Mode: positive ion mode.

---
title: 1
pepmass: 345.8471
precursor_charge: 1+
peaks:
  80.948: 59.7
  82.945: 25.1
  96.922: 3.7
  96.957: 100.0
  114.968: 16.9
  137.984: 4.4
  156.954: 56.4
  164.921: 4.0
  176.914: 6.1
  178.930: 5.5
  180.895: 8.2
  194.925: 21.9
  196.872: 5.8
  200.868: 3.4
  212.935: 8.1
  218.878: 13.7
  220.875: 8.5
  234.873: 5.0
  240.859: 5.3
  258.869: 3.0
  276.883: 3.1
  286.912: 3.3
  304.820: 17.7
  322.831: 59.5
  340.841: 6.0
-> Reads as inorganic or metal-containing ion. Eluted at 15 s.

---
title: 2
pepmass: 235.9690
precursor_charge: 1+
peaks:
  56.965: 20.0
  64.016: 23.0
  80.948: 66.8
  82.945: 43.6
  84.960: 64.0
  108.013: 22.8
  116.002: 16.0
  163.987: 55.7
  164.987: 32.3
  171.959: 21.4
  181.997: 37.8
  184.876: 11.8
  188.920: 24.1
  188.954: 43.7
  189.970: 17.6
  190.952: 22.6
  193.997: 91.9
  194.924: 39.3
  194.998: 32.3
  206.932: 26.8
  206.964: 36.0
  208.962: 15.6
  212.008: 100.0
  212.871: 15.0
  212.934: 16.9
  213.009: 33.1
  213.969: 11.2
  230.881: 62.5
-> Reads as inorganic or metal-containing ion. Eluted at 15 s.

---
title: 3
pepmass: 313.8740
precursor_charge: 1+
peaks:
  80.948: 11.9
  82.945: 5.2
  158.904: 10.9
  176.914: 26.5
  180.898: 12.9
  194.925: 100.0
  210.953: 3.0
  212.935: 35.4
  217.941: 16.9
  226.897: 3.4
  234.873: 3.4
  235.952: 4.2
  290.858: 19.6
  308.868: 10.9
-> Reads as inorganic or metal-containing ion. Eluted at 15 s.

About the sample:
Source given for the study: environmental samples
MS platform: Q Exactive
Preparation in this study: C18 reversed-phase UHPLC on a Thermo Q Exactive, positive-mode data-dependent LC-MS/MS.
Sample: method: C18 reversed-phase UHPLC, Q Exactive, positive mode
Dataset: EMP 500 Metabolomics
Tags: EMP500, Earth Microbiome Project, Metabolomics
